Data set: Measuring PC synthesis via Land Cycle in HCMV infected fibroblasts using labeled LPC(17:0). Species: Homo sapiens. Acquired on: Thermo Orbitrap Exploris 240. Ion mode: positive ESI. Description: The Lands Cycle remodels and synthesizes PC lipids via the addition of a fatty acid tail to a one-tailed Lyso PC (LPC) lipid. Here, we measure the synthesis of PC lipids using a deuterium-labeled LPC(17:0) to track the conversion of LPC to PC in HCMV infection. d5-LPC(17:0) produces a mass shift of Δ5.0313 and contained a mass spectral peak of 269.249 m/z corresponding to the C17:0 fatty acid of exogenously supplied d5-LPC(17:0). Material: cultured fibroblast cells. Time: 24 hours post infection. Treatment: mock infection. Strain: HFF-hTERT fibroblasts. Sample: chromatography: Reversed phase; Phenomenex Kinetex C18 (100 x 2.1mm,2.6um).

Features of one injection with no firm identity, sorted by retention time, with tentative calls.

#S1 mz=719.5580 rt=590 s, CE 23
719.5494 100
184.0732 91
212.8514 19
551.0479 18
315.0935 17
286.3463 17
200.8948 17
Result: Ranked ion formulas (unconfirmed): C40H80O8P+, score 0.31.

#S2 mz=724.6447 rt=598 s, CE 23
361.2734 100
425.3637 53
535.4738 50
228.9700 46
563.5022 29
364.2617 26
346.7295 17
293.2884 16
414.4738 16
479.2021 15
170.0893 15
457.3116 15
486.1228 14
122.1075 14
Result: Best ion formula, uncertain: C44H86NO6+.

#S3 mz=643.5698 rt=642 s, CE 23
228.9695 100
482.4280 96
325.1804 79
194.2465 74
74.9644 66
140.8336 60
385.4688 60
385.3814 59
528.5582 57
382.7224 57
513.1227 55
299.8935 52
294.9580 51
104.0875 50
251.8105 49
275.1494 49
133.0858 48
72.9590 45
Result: Ion formula C38H76NO6+; adduct and structure open. What was isolated is the M+1 isotope of that ion.

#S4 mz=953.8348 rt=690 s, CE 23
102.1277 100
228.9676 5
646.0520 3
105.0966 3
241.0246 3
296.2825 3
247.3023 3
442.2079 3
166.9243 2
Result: Best ion formula, uncertain: C61H110NO6+. What was isolated is the M+1 isotope of that ion. Confidence 0.81.

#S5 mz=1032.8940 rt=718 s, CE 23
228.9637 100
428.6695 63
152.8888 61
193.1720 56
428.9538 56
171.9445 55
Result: Best ion formula, uncertain: C67H118NO6+. Much of the strong signal is not assigned to this ion.

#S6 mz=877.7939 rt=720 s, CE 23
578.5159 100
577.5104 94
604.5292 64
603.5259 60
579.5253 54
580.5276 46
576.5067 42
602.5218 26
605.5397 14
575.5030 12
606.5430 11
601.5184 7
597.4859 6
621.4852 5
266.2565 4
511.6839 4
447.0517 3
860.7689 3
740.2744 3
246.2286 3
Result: Best ion formula, uncertain: C54H105N2O6+. Another ion of the same compound would help confirm this.

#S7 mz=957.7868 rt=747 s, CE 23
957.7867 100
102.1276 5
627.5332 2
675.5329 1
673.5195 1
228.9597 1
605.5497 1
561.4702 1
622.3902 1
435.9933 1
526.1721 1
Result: Ion formula C61H106NaO6+; adduct and structure open. Another ion of the same compound would help confirm this.

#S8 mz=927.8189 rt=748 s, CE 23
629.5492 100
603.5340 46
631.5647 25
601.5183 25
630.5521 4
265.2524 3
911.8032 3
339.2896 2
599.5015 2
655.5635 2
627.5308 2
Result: Best ion formula, uncertain: C59H108NO6+.

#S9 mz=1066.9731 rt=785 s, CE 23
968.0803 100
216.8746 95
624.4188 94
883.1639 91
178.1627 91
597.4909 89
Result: Best ion formula, uncertain: C69H128NO6+. Much of the strong signal is not assigned to this ion.

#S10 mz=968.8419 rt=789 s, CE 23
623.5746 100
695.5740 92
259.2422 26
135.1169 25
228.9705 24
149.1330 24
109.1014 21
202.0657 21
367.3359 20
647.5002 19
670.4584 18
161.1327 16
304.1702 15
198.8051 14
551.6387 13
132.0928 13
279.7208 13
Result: No annotation.

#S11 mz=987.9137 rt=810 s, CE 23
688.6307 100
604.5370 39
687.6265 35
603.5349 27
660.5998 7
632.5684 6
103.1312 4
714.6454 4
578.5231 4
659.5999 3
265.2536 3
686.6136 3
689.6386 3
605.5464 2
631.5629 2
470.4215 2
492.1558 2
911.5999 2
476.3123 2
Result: Ion formula C63H120NO6+; adduct and structure open. What was isolated is the M+1 isotope of that ion.

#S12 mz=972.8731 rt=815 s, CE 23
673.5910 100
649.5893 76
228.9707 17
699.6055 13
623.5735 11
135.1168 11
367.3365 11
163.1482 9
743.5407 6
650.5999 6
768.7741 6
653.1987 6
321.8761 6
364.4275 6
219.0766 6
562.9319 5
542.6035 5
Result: Not annotated.

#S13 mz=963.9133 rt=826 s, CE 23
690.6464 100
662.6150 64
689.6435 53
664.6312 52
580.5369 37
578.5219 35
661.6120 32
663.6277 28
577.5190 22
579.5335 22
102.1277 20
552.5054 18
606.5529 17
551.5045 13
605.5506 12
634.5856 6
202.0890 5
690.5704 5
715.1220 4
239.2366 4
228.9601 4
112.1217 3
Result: Ion formula C61H120NO6+; adduct and structure open. What was isolated is the M+1 isotope of that ion.

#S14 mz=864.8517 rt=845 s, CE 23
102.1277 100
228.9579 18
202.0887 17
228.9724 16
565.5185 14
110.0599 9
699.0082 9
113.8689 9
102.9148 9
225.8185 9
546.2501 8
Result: No confident match or formula.

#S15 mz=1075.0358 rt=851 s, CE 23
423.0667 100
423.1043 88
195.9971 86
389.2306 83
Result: Best ion formula, uncertain: C69H136NO6+.

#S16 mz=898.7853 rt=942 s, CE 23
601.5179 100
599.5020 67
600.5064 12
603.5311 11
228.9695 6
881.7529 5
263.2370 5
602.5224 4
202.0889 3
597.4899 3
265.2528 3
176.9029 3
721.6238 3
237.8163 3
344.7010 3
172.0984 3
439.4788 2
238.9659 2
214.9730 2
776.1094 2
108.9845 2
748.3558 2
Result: C57H104NO6+; most likely C57H100O6 as [M+NH4]+. No structure assigned. This scan alone may not settle the call. Confidence 0.91.
Peak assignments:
  601.5179: C39H69O4+
  599.5020: C39H67O4+
  263.2370: C18H31O+

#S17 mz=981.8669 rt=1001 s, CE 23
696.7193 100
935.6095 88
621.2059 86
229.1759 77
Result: Best ion formula, uncertain: C63H114NO6+. What was isolated is the M+1 isotope of that ion.

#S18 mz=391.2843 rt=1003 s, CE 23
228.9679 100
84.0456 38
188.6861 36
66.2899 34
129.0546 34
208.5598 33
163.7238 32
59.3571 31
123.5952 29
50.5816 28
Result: Best ion formula, uncertain: C24H39O4+. Much of the strong signal is not assigned to this ion.

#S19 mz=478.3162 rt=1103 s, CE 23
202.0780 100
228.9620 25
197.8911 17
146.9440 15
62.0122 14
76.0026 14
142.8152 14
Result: Ranked ion formulas (unconfirmed): C27H44NO6+, score 0.23. The spectrum may be mixed.

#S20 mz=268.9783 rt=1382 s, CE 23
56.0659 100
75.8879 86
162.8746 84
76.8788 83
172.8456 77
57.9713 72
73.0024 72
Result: Reads as inorganic or metal-containing ion. Confidence 0.65.

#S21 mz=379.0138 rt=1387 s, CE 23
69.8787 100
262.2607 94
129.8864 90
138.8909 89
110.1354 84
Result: Reads as inorganic or metal-containing ion. Confidence 0.65.

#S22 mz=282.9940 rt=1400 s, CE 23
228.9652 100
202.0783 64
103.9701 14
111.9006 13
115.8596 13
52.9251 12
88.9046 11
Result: Reads as inorganic or metal-containing ion. Confidence 0.65. The spectrum may be mixed.
